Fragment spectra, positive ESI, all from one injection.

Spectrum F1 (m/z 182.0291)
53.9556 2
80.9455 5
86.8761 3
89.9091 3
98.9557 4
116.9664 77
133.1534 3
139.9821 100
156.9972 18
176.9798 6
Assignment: Likely inorganic or metal-containing ion. Confidence 0.80. Observed at 9.1 min.

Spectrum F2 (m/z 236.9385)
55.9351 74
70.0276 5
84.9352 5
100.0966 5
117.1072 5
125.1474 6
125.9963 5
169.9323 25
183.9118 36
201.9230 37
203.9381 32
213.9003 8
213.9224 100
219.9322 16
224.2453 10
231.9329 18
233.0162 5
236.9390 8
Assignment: Likely inorganic or metal-containing ion. Confidence 0.80. Observed at 9.2 min.

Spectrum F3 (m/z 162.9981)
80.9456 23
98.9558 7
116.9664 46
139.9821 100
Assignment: Likely inorganic or metal-containing ion. Confidence 0.80. Observed at 9.2 min.

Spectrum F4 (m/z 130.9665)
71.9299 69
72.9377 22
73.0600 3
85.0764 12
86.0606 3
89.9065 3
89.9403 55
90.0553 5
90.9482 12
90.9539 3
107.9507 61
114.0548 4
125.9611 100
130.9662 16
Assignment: Likely inorganic or metal-containing ion. Confidence 0.80. Observed at 9.2 min.

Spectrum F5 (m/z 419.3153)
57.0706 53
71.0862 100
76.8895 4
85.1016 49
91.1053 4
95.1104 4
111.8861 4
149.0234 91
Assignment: Ion C26H43O4+, likely [M+H]+ of C26H42O4; structure open. Likely class: Benzene and substituted derivatives. Confidence 0.98. Observed at 9.3 min.
Peaks: 149.0234 C8H5O3+ | 85.1016 C6H13+ | 71.0862 C5H11+ | 57.0706 C4H9+
Candidates for C26H42O4 [M+H]+, with the chance of each: Diisononyl phthalate, CC(C)CCCCCCOC(=O)c1ccccc1C(=O)OCCCCCCC(C)C 30% | Bis(3,5,5-trimethylhexyl) phthalate, CC(CCOC(=O)c1ccccc1C(=O)OCCC(C)CC(C)(C)C)CC(C)(C)C 5% | bis(2,4-dimethylheptyl) benzene-1,2-dicarboxylate, CCCC(C)CC(C)COC(=O)c1ccccc1C(=O)OCC(C)CC(C)CCC 3% | not listed 62%

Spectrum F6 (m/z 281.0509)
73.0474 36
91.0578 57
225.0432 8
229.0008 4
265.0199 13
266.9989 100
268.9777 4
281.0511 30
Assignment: Likely siloxane background ion. Confidence 0.95. Observed at 9.3 min.

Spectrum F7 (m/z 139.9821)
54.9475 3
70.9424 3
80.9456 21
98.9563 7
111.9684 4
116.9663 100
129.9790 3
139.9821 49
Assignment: Likely inorganic or metal-containing ion. Confidence 0.80. Observed at 9.3 min.

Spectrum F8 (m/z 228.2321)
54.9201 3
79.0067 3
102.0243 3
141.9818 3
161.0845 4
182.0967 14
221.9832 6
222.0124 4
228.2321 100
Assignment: Ion formula probably C14H30NO+. A better scan would help confirm this. Observed at 9.4 min.

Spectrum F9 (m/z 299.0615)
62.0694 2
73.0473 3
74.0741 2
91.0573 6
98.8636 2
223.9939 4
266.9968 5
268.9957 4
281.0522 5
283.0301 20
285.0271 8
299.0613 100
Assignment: Likely metal adduct ion. Confidence 0.52. Observed at 9.5 min.

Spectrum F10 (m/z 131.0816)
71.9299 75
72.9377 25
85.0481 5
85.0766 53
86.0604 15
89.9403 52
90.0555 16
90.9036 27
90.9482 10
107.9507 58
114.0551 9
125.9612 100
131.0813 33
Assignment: Ion C5H11N2O2+, likely [M+H]+ of C5H10N2O2; structure open. Much of the strong signal is not assigned to this ion. Observed at 9.5 min.

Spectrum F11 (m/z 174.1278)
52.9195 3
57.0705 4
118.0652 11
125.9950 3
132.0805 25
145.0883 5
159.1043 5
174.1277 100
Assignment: [M+H]+ of C12H15N; probably 2,2,4-Trimethyl-1,2-dihydroquinoline, CC1=CC(C)(C)Nc2ccccc21 or a near isomer. Confidence 0.74. Observed at 9.6 min.
Peaks: 174.1277 C12H16N+ precursor | 159.1043 C11H13N+• | 145.0883 C10H11N+• | 132.0805 C9H10N+ (loss of C3H6) | 118.0652 C8H8N+ (loss of C4H8) | 57.0705 C4H9+
Candidates for C12H15N [M+H]+, with the chance of each: 2,2,4-Trimethyl-1,2-dihydroquinoline, CC1=CC(C)(C)Nc2ccccc21 40% | not listed 60%

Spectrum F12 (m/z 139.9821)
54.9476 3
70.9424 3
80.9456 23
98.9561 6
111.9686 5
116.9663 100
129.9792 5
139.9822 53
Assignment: Likely inorganic or metal-containing ion. Confidence 0.80. Observed at 9.7 min.

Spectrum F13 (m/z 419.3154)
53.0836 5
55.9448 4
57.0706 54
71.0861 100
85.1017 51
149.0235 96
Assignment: Ion C26H43O4+, likely [M+H]+ of C26H42O4; structure open. Likely class: Benzene and substituted derivatives. Confidence 0.98. Observed at 9.7 min.
Peaks: 149.0235 C8H5O3+ | 85.1017 C6H13+ | 71.0861 C5H11+ | 57.0706 C4H9+
Candidates for C26H42O4 [M+H]+, with the chance of each: Diisononyl phthalate, CC(C)CCCCCCOC(=O)c1ccccc1C(=O)OCCCCCCC(C)C 30% | Bis(3,5,5-trimethylhexyl) phthalate, CC(CCOC(=O)c1ccccc1C(=O)OCCC(C)CC(C)(C)C)CC(C)(C)C 5% | bis(2,4-dimethylheptyl) benzene-1,2-dicarboxylate, CCCC(C)CC(C)COC(=O)c1ccccc1C(=O)OCC(C)CC(C)CCC 3% | not listed 62%

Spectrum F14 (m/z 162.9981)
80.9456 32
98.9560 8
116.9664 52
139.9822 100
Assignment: Likely inorganic or metal-containing ion. Confidence 0.80. Observed at 9.7 min.

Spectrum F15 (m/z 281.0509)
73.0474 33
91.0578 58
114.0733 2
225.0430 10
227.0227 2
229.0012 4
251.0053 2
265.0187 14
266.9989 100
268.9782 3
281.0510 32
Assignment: Likely siloxane background ion. Confidence 0.95. Observed at 9.8 min.

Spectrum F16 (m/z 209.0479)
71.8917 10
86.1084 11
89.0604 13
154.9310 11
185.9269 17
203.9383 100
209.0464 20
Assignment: Likely inorganic or metal-containing ion. A better scan would help confirm this. Confidence 0.78. Observed at 9.8 min.

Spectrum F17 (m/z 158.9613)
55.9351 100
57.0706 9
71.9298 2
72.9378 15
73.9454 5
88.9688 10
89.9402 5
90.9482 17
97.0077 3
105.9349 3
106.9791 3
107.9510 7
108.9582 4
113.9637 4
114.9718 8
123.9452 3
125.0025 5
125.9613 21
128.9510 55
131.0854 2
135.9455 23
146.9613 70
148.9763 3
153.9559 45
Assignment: Likely inorganic or metal-containing ion. Confidence 0.80. Observed at 9.9 min.

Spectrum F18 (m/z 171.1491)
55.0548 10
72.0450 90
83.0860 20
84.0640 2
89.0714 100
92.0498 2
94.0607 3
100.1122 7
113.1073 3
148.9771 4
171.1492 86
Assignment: Ion C9H19N2O+, likely [M+H]+ of C9H18N2O; structure open. Confidence 0.90. Observed at 9.9 min.
Peaks: 171.1492 C9H19N2O+ precursor | 100.1122 C6H14N+ (loss of C3H5NO) | 89.0714 C3H9N2O+ (loss of C6H10) | 83.0860 C6H11+ (loss of C3H8N2O) | 72.0450 C3H6NO+ (loss of C6H13N) | 55.0548 C4H7+
Candidates for C9H18N2O [M+H]+, with the chance of each: 3-Cyclohexyl-1,1-dimethylurea, CN(C)C(=O)NC1CCCCC1 28% | not listed 72%

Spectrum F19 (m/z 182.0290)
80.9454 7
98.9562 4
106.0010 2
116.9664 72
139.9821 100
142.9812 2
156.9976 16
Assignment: Likely inorganic or metal-containing ion. Confidence 0.80. Observed at 9.9 min.

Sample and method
The study covers: Botrytis cinerea, Bacillus subtilis
Instrument: Q Exactive HF
Sample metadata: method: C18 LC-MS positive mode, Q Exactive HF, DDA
Study: Botrytis-Bacillus - Interaction
